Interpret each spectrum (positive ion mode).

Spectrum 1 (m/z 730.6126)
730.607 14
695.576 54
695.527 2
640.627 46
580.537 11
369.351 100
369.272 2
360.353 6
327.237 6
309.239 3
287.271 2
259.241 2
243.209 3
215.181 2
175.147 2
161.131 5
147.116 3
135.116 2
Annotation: A weak lead: CE 22:6;O, C49H76O3, [M+NH4]+. (p = 0.67). tR 9.2 min.
Peak formulas, by exact mass: 369.351 C27H45+ | 695.576 C49H75O2+ | 730.607 C49H80NO3+ precursor

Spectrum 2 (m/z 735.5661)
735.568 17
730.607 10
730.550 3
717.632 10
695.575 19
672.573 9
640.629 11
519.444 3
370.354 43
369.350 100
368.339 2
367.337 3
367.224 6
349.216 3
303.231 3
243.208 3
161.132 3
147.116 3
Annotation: A weak lead: CE 22:6;O, C49H76O3, [M+Na]+. Another ion of the same compound would help confirm this. (p = 0.64). tR 9.2 min.
Peak formulas, by exact mass: 367.224 C22H32NaO3+ | 735.568 C49H76NaO3+ precursor

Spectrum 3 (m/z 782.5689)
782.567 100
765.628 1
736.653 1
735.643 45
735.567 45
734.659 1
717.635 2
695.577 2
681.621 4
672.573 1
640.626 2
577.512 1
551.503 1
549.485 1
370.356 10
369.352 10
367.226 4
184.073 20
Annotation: Ion formula probably C44H81NO8P+. tR 9.3 min.

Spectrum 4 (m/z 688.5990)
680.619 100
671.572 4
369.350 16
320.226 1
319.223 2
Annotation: Ion formula probably C47H78NO2+. A better scan would help confirm this. Some main peaks are unassigned, so the spectrum may be mixed. tR 9.3 min.

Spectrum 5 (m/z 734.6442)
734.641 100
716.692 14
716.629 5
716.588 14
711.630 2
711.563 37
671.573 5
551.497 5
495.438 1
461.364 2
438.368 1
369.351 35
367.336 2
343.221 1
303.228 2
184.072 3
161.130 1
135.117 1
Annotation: Composition C49H84NO3+; not identified further. A better scan would help confirm this. tR 9.3 min.

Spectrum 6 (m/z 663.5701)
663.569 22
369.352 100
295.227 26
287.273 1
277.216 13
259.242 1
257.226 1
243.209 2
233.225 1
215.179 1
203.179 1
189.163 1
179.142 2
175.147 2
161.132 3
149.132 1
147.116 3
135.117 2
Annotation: Likely formula C45H74O3 ([M+H]+, ion C45H75O3+). Class: Steroids and steroid derivatives. (p = 1.00). tR 9.5 min.
Peak formulas, by exact mass: 277.216 C18H29O2+ | 295.227 C18H31O3+ | 369.352 C27H45+ | 663.569 C45H75O3+ precursor
Possible structures for C45H74O3 [M+H]+ (probability): CCCCCc1oc(CCCCCCC(=O)OC2CCC3(C)C(=CCC4C3CCC3(C)C(C(C)CCCC(C)C)CCC43)C2)c(C)c1C, p=14% | other, p=86%

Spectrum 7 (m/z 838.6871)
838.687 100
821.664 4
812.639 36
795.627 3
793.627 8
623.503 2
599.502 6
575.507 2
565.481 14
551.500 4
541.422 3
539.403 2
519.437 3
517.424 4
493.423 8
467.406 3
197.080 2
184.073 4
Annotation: Composition C53H92NO6+; not identified further. A better scan would help confirm this. tR 9.5 min.

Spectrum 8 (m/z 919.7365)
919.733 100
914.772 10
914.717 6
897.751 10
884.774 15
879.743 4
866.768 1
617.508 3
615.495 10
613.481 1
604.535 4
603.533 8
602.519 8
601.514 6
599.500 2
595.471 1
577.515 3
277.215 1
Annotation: Ion formula probably C57H100NaO7+. Another ion of the same compound would help confirm this. tR 9.5 min.

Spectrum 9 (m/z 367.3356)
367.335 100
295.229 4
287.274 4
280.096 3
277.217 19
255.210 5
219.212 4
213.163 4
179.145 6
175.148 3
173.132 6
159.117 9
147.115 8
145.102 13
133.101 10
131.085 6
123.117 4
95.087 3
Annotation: Ion formula probably C27H43+. (p = 0.89). tR 9.5 min.
Peak formulas, by exact mass: 95.087 C7H11+ | 123.117 C9H15+ | 131.085 C10H11+ | 133.101 C10H13+ | 145.102 C11H13+ | 159.117 C12H15+ | 173.132 C13H17+ | 175.148 C13H19+ | 213.163 C16H21+ | 219.212 C16H27+ | 255.210 C19H27+ | 287.274 C21H35+ | 367.335 C27H43+ precursor

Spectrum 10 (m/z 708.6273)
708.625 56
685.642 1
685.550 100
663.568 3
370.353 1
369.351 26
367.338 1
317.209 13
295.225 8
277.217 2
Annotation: Likely formula C47H78O3 ([M+NH4]+, ion C47H82NO3+). Some main peaks are unassigned, so the spectrum may be mixed. tR 9.5 min.

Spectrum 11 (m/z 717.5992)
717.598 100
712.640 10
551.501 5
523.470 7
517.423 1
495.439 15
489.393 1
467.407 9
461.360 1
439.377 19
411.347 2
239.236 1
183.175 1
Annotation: Ion formula probably C43H82NaO6+. tR 9.5 min.
Peak formulas, by exact mass: 461.360 C27H50NaO4+ | 517.423 C31H58NaO4+ | 717.598 C43H82NaO6+ precursor

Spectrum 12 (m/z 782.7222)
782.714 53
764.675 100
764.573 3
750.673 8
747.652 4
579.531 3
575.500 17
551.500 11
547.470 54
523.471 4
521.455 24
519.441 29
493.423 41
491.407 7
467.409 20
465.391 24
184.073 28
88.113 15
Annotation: Ion formula probably C48H96NO6+. tR 9.5 min.

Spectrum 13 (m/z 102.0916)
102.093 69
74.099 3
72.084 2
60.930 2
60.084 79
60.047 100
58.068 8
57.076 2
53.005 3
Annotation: Ion formula probably C5H12NO+. tR 9.6 min.

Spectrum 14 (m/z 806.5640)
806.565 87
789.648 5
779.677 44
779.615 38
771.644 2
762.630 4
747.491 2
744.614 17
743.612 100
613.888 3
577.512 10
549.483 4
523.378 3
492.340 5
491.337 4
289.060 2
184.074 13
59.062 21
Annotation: Ion formula probably C46H81NO8P+. A better scan would help confirm this. tR 9.6 min.

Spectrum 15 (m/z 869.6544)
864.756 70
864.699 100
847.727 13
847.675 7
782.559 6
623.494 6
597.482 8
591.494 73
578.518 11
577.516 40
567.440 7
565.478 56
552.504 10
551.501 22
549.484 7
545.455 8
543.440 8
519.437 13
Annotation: Ion formula probably C55H90NaO6+. Another ion of the same compound would help confirm this. (p = 0.58). tR 9.6 min.
Peak formulas, by exact mass: 519.437 C31H60NaO4+ | 549.484 C33H66NaO4+ | 597.482 C37H66NaO4+

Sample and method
Run type: pooled QC
Data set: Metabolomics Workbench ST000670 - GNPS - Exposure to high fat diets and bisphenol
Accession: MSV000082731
